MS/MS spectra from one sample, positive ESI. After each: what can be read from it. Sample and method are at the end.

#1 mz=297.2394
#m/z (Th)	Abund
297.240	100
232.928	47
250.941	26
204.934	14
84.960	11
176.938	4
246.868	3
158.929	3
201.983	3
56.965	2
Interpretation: Reads as inorganic or metal-containing ion. Confidence 0.80. Elutes at 13.6 min.

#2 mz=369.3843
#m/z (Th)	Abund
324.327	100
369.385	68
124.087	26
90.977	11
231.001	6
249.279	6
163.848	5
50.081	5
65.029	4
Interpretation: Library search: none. Formula candidates: C23H49N2O+ 0.16. Neutral losses: C2H7N to 324.327. Elutes at 13.7 min.

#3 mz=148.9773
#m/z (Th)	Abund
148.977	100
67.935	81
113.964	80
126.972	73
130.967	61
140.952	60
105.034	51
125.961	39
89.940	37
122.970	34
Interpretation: Reads as inorganic or metal-containing ion. Confidence 0.80. Elutes at 13.8 min.

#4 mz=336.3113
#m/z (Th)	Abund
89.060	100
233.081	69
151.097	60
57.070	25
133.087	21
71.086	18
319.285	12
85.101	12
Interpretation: Tentatively Triethylene Glycol Monododecyl Ether, CCCCCCCCCCCCOCCOCCOCCO or a related isomer (C18H38O4, [M+NH4]+). Confidence 0.68. Elutes at 13.5 min.
Structure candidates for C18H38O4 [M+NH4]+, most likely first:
68% Triethylene Glycol Monododecyl Ether, CCCCCCCCCCCCOCCOCCOCCO
6% 2-[2-[2-(10-methylundecoxy)ethoxy]ethoxy]ethanol, CC(C)CCCCCCCCCOCCOCCOCCO
5% 2-[2-[2-(3-methylundecoxy)ethoxy]ethoxy]ethanol, CCCCCCCCC(C)CCOCCOCCOCCO
4% 2-[2-[2-(9-methylundecoxy)ethoxy]ethoxy]ethanol, CCC(C)CCCCCCCCOCCOCCOCCO
3% 2-[2-[2-(5-methylundecoxy)ethoxy]ethoxy]ethanol, CCCCCCC(C)CCCCOCCOCCOCCO
14% other
Annotated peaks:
57.070 = C4H9+
71.086 = C5H11+
85.101 = C6H13+
151.097 = C6H15O4+ (C12H27N lost)
319.285 = C18H39O4+ (NH3 lost)

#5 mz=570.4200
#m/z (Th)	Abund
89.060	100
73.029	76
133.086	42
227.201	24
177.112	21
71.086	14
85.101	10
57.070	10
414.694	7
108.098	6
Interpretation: Ion C28H60NO10+, likely [M+NH4]+ of C28H56O10; structure open. Confidence 0.88. Elutes at 13.9 min.
Structure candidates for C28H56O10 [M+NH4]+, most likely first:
25% CCCCCCCCCCCC(=O)OCCOCCOCCOCCOCCOCCOCCOCCO
75% other
Annotated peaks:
57.070 = C4H9+
71.086 = C5H11+
73.029 = C3H5O2+
85.101 = C6H13+
89.060 = C4H9O2+
133.086 = C6H13O3+
177.112 = C8H17O4+
227.201 = C14H27O2+

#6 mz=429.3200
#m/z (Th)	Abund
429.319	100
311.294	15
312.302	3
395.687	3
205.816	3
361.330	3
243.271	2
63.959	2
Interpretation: Tentatively Laureth-5, CCCCCCCCCCCCOCCOCCOCCOCCOCCO or a related isomer (C22H46O6, [M+Na]+). Class: Organooxygen compounds. This ion alone may not settle the call. Confidence 0.59. Elutes at 13.5 min.
Annotated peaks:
311.294 = C20H39O2+ (C2H7NaO4 lost)
361.330 = C21H45O4+ (CHNaO2 lost)
429.319 = C22H46NaO6+ precursor

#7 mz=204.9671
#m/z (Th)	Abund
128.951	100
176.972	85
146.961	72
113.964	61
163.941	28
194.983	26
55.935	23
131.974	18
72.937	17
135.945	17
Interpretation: Reads as inorganic or metal-containing ion. Confidence 0.80. Elutes at 13.7 min.

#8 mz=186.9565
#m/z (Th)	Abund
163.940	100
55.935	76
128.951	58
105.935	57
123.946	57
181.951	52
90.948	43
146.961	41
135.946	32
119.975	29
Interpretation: Reads as inorganic or metal-containing ion. Confidence 0.80. Elutes at 13.8 min.

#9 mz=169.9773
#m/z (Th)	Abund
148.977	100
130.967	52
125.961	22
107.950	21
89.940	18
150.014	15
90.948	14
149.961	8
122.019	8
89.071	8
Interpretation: Reads as inorganic or metal-containing ion. Confidence 0.80. Elutes at 13.9 min.

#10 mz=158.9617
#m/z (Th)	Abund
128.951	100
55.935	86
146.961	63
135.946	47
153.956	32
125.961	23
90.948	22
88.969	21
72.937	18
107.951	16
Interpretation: Reads as inorganic or metal-containing ion. Confidence 0.80. Elutes at 13.7 min.

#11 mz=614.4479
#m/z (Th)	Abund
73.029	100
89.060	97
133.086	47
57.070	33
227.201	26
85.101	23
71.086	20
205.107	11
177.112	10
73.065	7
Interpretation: Ion formula probably C30H64NO11+. The call may need more than this one scan. Confidence 0.72. Elutes at 13.9 min.
Annotated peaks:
57.070 = C4H9+
71.086 = C5H11+
73.029 = C3H5O2+
73.065 = C4H9O+
85.101 = C6H13+
89.060 = C4H9O2+
133.086 = C6H13O3+
177.112 = C8H17O4+
205.107 = C9H17O5+
227.201 = C14H27O2+

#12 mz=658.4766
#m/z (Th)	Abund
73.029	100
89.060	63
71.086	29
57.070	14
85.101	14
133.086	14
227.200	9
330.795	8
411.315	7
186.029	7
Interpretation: Ion formula probably C32H68NO12+. Confidence 0.67. Elutes at 13.8 min.
Annotated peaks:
57.070 = C4H9+
71.086 = C5H11+
73.029 = C3H5O2+
85.101 = C6H13+
89.060 = C4H9O2+
133.086 = C6H13O3+
227.200 = C14H27O2+

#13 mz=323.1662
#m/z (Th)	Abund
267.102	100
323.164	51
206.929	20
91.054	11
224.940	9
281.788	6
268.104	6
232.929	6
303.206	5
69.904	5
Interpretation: Ion formula probably C21H23O3+. This ion alone may not settle the call. Confidence 0.60. Elutes at 13.6 min.
Annotated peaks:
91.054 = C7H7+
267.102 = C17H15O3+ (C4H8 lost)
323.164 = C21H23O3+ precursor

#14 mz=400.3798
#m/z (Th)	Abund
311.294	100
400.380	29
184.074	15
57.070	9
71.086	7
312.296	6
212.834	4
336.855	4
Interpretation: Composition C24H50NO3+; not identified further. This scan alone may not settle the call. Confidence 0.96. Elutes at 13.7 min.
Structure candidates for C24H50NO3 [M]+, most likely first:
38% 2-hydroxyethyl-dimethyl-(2-octadecanoyloxyethyl)azanium, CCCCCCCCCCCCCCCCCC(=O)OCC[N+](C)(C)CCO
62% other
Annotated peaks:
57.070 = C4H9+
71.086 = C5H11+
311.294 = C20H39O2+ (C4H11NO lost)
400.380 = C24H50NO3+ precursor

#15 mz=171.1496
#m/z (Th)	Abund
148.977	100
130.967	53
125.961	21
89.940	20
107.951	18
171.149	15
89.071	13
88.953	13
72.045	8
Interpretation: Ion formula probably C9H19N2O+. Some main peaks are unassigned, so the spectrum may be mixed. Elutes at 13.8 min.

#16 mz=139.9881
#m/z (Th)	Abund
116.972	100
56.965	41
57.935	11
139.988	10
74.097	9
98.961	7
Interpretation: Reads as inorganic or metal-containing ion. Confidence 0.80. Elutes at 13.9 min.

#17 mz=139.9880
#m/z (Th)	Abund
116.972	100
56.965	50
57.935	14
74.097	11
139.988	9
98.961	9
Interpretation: Reads as inorganic or metal-containing ion. Confidence 0.80. Elutes at 13.6 min.

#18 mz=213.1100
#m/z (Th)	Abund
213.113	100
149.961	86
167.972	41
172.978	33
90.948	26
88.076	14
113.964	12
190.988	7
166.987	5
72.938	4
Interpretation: Reads as inorganic or metal-containing ion. Confidence 0.80. Elutes at 13.5 min.

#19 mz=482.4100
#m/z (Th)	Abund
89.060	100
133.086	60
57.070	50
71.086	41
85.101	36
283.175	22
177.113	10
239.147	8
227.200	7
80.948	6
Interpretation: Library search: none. No formula scored well. Elutes at 13.5 min.

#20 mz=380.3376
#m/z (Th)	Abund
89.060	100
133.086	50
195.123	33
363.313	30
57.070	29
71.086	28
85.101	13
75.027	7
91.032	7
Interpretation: [M+NH4]+ of C20H42O5; probably 3,6,9,12-Tetraoxatetracosan-1-ol, CCCCCCCCCCCCOCCOCCOCCOCCO or a near isomer. Confidence 0.79. Elutes at 13.5 min.
Structure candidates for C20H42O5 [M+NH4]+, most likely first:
79% 3,6,9,12-Tetraoxatetracosan-1-ol, CCCCCCCCCCCCOCCOCCOCCOCCO
5% 2-[2-[2-[2-(5-methylundecoxy)ethoxy]ethoxy]ethoxy]ethanol, CCCCCCC(C)CCCCOCCOCCOCCOCCO
16% other
Annotated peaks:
57.070 = C4H9+
71.086 = C5H11+
85.101 = C6H13+
195.123 = C8H19O5+ (C12H27N lost)
363.313 = C20H43O5+ (NH3 lost)

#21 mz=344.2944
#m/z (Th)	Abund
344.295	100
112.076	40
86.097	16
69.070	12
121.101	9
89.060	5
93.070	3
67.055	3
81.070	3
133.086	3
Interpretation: Likely the lipid FA 18:4 amide of piperidine (C23H37NO, [M+H]+). Confidence 0.73. Elutes at 13.6 min.
Annotated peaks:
67.055 = C5H7+
69.070 = C5H9+
81.070 = C6H9+
86.097 = C5H12N+
93.070 = C7H9+
112.076 = C6H10NO+
121.101 = C9H13+
344.295 = C23H38NO+ precursor

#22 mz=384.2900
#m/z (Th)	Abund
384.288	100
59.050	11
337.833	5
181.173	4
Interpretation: A weak lead: FA 18:3;O amide of piperidine, C23H39NO2, [M+Na]+. This ion alone may not settle the call. Confidence 0.52. Elutes at 13.6 min.
Annotated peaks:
59.050 = C3H7O+
384.288 = C23H39NNaO2+ precursor

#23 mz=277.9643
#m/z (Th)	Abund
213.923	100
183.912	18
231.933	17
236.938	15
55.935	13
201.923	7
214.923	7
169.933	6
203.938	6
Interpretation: Reads as inorganic or metal-containing ion. Confidence 0.80. Elutes at 13.6 min.

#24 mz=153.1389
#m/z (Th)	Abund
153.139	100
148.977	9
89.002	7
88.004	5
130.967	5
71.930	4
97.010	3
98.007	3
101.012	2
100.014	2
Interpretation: Ion formula probably C9H17N2+. This ion alone may not settle the call. Elutes at 13.8 min.

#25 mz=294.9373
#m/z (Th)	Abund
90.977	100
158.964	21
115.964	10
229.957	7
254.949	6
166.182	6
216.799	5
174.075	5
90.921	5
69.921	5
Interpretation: Reads as inorganic or metal-containing ion. Confidence 0.80. Elutes at 13.5 min.

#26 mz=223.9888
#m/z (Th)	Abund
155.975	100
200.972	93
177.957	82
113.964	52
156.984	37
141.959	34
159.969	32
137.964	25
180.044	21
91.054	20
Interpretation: Reads as inorganic or metal-containing ion. Confidence 0.80. Elutes at 13.7 min.

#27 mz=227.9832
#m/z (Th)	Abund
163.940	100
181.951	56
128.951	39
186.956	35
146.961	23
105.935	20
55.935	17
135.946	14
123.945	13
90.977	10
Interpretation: Reads as inorganic or metal-containing ion. Confidence 0.80. Elutes at 13.9 min.

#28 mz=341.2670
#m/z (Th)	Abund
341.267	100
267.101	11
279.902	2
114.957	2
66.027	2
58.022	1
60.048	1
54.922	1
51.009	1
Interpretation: Composition C18H38NaO4+; not identified further. This ion alone may not settle the call. Elutes at 13.5 min.

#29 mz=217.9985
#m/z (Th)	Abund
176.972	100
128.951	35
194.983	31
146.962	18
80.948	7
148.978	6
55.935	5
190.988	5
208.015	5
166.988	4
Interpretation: Reads as inorganic or metal-containing ion. Confidence 0.80. Elutes at 13.5 min.

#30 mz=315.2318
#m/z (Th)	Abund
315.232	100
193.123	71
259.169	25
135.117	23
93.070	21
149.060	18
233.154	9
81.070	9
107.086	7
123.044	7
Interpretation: Ion C21H31O2+, likely [M+H]+ of C21H30O2; structure open. Confidence 0.95. Elutes at 13.8 min.
Structure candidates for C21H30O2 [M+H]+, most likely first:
30% delta9-Tetrahydrocannabinol, CCCCCc1cc(O)c2c(c1)OC(C)(C)C1CCC(C)=CC21
23% Cannabidiol, C=C(C)C1CCC(C)=CC1c1c(O)cc(CCCCC)cc1O
7% Abnormal cannabidiol, C=C(C)C1CCC(C)=CC1c1c(O)cc(O)cc1CCCCC
4% CCCCCc1cc(O)c2c(c1)OC1(C)CC=C(C(C)C)C2C1
3% CCCCCc1cc(O)cc2c1C1C=C(C)CCC1C(C)(C)O2
33% other
Annotated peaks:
81.070 = C6H9+
93.070 = C7H9+
107.086 = C8H11+
123.044 = C7H7O2+ (C14H24 lost)
135.117 = C10H15+ (C11H16O2 lost)
149.060 = C9H9O2+ (C12H22 lost)
193.123 = C12H17O2+ (C9H14 lost)
233.154 = C15H21O2+ (C6H10 lost)
259.169 = C17H23O2+ (C4H8 lost)
315.232 = C21H31O2+ precursor

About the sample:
MS platform: Q-Exactive plus
Run type: standard
Material: NIH standard mixture
Dose: concentration level 3
Method: MS1 resolution 17K, TOP4
Data set: MassFuser evaluation - NIH and NIST datasets
Keywords: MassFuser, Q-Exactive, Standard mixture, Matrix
